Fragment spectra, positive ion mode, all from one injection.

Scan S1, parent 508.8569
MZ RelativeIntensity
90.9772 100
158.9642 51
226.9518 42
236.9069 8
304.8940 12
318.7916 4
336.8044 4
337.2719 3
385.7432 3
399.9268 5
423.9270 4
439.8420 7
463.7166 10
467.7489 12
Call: Reads as inorganic or metal-containing ion. It comes off at 824 s.

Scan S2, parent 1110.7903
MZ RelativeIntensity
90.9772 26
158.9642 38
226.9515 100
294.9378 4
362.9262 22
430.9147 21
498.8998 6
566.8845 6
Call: Likely salt cluster ion: C16H12O28F6Na15+. It comes off at 815 s.

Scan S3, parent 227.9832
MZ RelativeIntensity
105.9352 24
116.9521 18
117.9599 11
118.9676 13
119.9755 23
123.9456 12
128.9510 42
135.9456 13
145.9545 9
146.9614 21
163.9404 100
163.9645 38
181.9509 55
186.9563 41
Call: Reads as inorganic or metal-containing ion. It comes off at 831 s.

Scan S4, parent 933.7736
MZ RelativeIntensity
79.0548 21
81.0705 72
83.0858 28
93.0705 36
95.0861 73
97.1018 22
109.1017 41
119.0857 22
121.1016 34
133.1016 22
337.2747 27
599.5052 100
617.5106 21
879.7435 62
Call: Tentative composition C57H105O9+. It comes off at 798 s.
Peak assignments: 79.0548: C6H7+ | 81.0705: C6H9+ | 83.0858: C6H11+ | 93.0705: C7H9+ | 95.0861: C7H11+ | 97.1018: C7H13+ | 109.1017: C8H13+ | 119.0857: C9H11+ | 121.1016: C9H13+ | 133.1016: C10H13+ | 337.2747: C21H37O3+ | 599.5052: C39H67O4+ | 879.7435: C57H99O6+

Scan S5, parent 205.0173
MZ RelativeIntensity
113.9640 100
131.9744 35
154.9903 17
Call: Reads as inorganic or metal-containing ion. It comes off at 826 s.

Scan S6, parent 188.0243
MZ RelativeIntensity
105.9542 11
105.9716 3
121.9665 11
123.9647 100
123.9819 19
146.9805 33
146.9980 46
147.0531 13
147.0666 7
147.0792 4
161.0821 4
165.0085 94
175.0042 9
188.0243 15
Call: Likely iron adduct ion: FeC5H12N2O2+. It comes off at 818 s.

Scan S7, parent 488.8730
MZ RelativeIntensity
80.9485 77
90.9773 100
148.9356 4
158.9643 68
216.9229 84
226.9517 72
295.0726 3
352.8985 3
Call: Reads as inorganic or metal-containing ion. It comes off at 822 s.

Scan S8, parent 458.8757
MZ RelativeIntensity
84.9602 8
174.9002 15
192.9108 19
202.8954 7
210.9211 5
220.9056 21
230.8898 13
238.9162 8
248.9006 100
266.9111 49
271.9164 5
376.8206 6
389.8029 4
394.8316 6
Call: Reads as inorganic or metal-containing ion. It comes off at 831 s.

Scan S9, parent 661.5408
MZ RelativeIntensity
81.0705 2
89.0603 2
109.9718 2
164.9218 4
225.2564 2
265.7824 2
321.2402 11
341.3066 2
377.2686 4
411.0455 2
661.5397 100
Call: Fragments with one fitting formula: 89.0603 C4H9O2+, 81.0705 C6H9+. No formula scored well. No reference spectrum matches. It comes off at 793 s.

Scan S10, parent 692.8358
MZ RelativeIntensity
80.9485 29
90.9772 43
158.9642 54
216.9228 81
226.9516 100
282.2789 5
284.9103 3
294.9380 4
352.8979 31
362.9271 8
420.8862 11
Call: Reads as inorganic or metal-containing ion. It comes off at 823 s.

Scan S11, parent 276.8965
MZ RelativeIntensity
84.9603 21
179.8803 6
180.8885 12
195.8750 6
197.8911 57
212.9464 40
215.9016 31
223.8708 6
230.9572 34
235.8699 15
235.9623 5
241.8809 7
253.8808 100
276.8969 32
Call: Reads as inorganic or metal-containing ion. It comes off at 832 s.

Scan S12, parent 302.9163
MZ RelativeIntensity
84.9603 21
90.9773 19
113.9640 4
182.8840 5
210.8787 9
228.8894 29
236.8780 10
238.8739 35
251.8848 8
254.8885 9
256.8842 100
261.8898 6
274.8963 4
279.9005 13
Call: Reads as inorganic or metal-containing ion. It comes off at 827 s.

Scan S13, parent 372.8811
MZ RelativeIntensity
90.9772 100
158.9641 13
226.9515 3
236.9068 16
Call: Reads as inorganic or metal-containing ion. It comes off at 836 s.

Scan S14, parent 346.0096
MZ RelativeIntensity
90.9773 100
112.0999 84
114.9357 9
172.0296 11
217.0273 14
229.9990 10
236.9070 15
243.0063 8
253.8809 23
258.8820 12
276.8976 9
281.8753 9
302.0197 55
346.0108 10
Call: Neutral losses: CO2 to 302.0197. No formula scored well. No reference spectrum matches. It comes off at 828 s.

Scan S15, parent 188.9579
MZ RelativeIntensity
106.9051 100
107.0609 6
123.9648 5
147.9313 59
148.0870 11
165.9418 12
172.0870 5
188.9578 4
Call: No formula scored well. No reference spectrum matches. It comes off at 789 s.

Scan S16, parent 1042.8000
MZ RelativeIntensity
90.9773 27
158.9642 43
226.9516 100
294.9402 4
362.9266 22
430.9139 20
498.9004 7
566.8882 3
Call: Likely salt cluster ion: C15H11O26F6Na14+. It comes off at 788 s.

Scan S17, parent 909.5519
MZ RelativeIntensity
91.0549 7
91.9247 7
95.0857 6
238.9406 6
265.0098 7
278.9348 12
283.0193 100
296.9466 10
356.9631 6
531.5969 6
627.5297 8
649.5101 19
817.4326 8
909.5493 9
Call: Fragments with one fitting formula: 95.0857 C7H11+, 91.0549 C7H7+. No formula scored well. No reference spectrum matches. It comes off at 825 s.

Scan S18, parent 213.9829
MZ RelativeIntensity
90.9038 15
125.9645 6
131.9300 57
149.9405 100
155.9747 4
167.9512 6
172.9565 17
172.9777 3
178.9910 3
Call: Reads as inorganic or metal-containing ion. It comes off at 827 s.

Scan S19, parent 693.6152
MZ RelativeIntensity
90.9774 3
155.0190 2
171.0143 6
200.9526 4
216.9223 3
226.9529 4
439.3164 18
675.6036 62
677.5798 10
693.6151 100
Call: Reads as inorganic or metal-containing ion. It comes off at 819 s.

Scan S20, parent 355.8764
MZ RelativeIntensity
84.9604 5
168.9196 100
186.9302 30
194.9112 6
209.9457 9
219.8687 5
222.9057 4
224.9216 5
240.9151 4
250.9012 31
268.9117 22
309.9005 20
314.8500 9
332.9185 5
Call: Reads as inorganic or metal-containing ion. It comes off at 828 s.

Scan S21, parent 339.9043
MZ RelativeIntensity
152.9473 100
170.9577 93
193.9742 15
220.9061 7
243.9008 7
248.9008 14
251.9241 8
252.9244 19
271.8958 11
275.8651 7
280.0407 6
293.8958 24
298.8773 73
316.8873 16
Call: Reads as inorganic or metal-containing ion. It comes off at 829 s.

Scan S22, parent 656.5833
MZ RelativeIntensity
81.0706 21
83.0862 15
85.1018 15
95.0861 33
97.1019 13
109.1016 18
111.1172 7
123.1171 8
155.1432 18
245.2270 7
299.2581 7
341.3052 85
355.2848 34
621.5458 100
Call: Tentative composition C39H78NO6+. It comes off at 788 s.
Peak assignments: 81.0706: C6H9+ | 83.0862: C6H11+ | 85.1018: C6H13+ | 95.0861: C7H11+ | 97.1019: C7H13+ | 109.1016: C8H13+ | 111.1172: C8H15+ | 123.1171: C9H15+ | 155.1432: C10H19O+ | 245.2270: C18H29+ | 299.2581: C18H35O3+ | 341.3052: C21H41O3+ | 355.2848: C21H39O4+ | 621.5458: C39H73O5+

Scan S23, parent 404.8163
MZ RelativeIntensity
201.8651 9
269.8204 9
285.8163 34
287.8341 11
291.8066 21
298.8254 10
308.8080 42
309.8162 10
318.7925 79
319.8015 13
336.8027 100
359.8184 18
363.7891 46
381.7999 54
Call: Reads as inorganic or metal-containing ion. It comes off at 830 s.

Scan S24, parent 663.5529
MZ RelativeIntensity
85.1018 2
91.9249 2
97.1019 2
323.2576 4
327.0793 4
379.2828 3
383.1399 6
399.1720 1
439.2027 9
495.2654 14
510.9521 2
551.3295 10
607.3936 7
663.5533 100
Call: Fragments with one fitting formula: 97.1019 C7H13+, 85.1018 C6H13+. No formula scored well. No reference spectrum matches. It comes off at 792 s.

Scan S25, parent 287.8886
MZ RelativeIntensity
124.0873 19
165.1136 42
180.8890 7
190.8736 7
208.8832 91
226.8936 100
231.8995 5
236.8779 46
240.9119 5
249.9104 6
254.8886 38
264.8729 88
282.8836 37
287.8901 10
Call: Reads as inorganic or metal-containing ion. It comes off at 827 s.

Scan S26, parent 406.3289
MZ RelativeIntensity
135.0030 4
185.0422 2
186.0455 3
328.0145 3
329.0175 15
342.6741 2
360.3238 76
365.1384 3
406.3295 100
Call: Neutral losses: CH2O2 to 360.3238. Ranked ion formulas (unconfirmed): C20H44N3O5+ (37% of fragment height). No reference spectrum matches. It comes off at 805 s.

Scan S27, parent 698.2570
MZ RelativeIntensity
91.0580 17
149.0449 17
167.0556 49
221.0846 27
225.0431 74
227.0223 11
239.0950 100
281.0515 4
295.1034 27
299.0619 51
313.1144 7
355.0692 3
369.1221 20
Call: Reads as siloxane background ion. It comes off at 804 s.

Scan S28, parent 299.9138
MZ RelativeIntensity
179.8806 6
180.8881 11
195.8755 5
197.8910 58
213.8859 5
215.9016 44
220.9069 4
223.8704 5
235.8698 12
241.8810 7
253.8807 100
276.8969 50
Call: Reads as inorganic or metal-containing ion. It comes off at 828 s.

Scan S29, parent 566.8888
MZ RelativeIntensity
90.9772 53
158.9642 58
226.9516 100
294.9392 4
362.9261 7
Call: Reads as inorganic or metal-containing ion. It comes off at 799 s.

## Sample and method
Species: Mus musculus
Acquired on: Q Exactive
Preparation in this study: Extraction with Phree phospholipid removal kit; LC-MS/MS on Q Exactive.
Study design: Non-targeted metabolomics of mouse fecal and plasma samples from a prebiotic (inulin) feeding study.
Material: plasma
Extract: Phree phospholipid removal kit
Treatment: inulin prebiotic
Data set: Plasma and Fecal Samples
MassIVE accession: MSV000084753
